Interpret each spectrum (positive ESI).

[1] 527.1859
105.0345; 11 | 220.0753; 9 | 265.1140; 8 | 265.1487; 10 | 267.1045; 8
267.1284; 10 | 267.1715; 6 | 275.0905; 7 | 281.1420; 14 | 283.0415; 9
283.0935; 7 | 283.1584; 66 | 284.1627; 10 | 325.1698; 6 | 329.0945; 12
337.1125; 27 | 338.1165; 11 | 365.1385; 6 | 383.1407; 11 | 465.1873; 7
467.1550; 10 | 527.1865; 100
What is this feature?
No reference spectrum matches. Candidate ion formulas, none certain: C23H31N2O12+ 0.08. Eluted at 168 s.

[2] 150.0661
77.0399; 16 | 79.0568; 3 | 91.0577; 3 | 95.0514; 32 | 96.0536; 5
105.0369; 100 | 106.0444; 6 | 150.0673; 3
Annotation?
Ion C7H8N3O+, likely [M+H]+ of C7H7N3O; structure open. Much of the strong signal is not assigned to this ion. Eluted at 169 s.

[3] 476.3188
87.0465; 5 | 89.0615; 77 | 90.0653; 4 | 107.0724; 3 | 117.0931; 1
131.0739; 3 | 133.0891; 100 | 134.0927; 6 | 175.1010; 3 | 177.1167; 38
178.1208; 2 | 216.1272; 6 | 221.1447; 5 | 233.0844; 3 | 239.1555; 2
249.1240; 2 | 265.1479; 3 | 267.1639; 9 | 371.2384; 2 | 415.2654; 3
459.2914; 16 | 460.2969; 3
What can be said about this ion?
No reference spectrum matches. No confident formula. Mass differences fit NH3 to 459.2914. By mass alone: 89.0615 C4H9O2+. Commonly read as 89.0615 (polyethylene glycol unit), though other structures fit. Eluted at 186 s.

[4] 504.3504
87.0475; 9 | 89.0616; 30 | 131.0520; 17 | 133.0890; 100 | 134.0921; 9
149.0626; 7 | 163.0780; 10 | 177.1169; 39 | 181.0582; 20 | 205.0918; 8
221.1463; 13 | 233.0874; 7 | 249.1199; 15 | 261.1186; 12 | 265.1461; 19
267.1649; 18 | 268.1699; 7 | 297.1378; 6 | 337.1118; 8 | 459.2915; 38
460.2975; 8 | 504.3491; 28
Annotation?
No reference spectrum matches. No confident formula. Mass differences fit C2H7N to 459.2915. By mass alone: 89.0616 C4H9O2+. Commonly read as 89.0616 (polyethylene glycol unit), though other structures fit. Eluted at 187 s.

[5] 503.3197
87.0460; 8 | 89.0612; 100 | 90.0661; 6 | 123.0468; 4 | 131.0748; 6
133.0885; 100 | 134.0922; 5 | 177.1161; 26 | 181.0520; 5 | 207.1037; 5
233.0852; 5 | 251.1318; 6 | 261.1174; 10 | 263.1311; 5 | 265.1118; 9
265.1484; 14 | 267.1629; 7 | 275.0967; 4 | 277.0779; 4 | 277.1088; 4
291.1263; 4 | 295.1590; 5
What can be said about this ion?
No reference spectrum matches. No confident formula. By mass alone: 89.0612 C4H9O2+, 87.0460 C4H7O2+. Commonly read as 89.0612 (polyethylene glycol unit), though other structures fit. Eluted at 193 s.

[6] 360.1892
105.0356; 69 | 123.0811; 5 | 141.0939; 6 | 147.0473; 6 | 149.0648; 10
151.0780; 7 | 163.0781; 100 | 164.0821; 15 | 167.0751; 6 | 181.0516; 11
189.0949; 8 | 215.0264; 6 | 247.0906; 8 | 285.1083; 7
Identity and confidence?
Tentative composition C19H26N3O4+. Another ion of the same compound would help confirm this. Much of the strong signal is not assigned to this ion. Eluted at 176 s.

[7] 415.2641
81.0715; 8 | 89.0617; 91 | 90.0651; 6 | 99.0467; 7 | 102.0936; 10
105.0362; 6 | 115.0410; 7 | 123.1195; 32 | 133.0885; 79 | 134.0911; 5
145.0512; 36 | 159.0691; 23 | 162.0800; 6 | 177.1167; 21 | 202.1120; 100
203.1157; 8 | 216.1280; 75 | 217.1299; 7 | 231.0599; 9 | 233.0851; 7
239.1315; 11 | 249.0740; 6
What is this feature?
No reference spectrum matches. No confident formula. By mass alone: 89.0617 C4H9O2+, 81.0715 C6H9+. Commonly read as 89.0617 (polyethylene glycol unit), though other structures fit. Eluted at 178 s.

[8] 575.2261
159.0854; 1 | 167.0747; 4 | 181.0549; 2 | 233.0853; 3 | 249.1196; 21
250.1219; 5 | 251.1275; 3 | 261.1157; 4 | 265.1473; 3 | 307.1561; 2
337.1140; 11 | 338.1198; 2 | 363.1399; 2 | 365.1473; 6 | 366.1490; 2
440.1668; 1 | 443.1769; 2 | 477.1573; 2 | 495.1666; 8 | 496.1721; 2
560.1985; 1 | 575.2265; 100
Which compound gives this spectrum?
Tentative composition C31H36NaO9+. This scan alone may not settle the call. Eluted at 197 s.

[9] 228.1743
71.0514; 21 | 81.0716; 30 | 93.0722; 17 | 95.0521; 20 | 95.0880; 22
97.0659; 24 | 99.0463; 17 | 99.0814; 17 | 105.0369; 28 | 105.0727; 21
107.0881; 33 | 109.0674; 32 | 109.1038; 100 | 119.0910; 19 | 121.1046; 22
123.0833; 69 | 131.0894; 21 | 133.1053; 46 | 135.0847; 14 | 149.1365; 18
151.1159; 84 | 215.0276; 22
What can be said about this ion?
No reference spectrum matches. No confident formula. By mass alone: 81.0716 C6H9+. Eluted at 201 s.

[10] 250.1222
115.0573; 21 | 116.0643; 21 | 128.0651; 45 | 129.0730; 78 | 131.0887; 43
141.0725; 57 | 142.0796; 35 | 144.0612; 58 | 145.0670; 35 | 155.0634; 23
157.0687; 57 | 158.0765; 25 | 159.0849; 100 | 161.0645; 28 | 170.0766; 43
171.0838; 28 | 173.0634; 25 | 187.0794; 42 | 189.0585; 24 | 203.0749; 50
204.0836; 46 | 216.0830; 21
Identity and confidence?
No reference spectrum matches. Candidate ion formulas, none certain: C9H20N3O3S+ 0.18. Eluted at 188 s.

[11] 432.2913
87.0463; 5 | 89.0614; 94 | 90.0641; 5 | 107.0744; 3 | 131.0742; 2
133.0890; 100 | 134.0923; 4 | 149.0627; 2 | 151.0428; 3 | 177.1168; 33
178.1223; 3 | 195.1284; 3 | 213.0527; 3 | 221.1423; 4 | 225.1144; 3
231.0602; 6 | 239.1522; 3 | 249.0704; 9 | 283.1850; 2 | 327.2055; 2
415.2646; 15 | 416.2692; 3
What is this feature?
Tentative composition C24H38N3O4+. This scan alone may not settle the call. Confidence 0.66. Eluted at 180 s.
Peaks:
m/z 415.2646 C24H35N2O4+

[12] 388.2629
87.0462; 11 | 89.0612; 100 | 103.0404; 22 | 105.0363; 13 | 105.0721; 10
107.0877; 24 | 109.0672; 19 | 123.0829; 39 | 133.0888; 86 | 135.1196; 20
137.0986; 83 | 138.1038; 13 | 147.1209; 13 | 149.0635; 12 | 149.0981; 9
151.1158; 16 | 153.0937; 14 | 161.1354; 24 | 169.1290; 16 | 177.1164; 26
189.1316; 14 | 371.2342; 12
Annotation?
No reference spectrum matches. No confident formula. Mass differences fit NH3 to 371.2342. By mass alone: 89.0612 C4H9O2+. Commonly read as 89.0612 (polyethylene glycol unit), though other structures fit. Eluted at 172 s.

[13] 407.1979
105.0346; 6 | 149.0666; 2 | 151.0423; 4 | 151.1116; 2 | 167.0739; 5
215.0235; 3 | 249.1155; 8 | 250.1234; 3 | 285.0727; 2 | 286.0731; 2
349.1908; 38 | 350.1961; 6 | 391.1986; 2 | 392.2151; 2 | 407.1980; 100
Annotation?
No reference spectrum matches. Candidate ion formulas, none certain: C24H27N2O4+ 0.42. Eluted at 173 s.

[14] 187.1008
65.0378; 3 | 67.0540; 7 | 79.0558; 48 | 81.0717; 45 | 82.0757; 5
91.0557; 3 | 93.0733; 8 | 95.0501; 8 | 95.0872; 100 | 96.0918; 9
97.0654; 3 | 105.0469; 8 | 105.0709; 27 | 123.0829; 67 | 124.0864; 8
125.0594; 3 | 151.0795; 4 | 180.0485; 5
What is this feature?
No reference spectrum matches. No confident formula. By mass alone: 95.0872 C7H11+, 81.0717 C6H9+, 79.0558 C6H7+. Eluted at 159 s.

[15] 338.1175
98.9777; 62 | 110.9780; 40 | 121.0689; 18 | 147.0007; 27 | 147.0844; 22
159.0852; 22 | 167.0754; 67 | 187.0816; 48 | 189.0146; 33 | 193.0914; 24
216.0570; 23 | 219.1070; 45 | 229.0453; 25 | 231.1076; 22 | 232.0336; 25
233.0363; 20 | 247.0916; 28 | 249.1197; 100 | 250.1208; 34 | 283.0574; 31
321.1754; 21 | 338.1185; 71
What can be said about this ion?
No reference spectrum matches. Candidate ion formulas, none certain: C16H18F2N3OS+ 0.80; C15H20N3O4S+ 0.20. The first would be C16H17F2N3OS as [M+H]+. Under C16H18F2N3OS+: assigned ions: 249.1197 C14H15F2N2+, 159.0852 C8H15OS+, 147.0844 C7H15OS+, 121.0689 C5H13OS+. Eluted at 195 s.

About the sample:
Sample origin: Homo sapiens
MS platform: maXis
Preparation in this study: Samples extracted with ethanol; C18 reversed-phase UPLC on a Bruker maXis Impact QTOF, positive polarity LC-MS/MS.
Sample metadata: clinical group: healthy late preterm infant; method: C18 RP-UPLC maXis Impact positive mode; material: feces
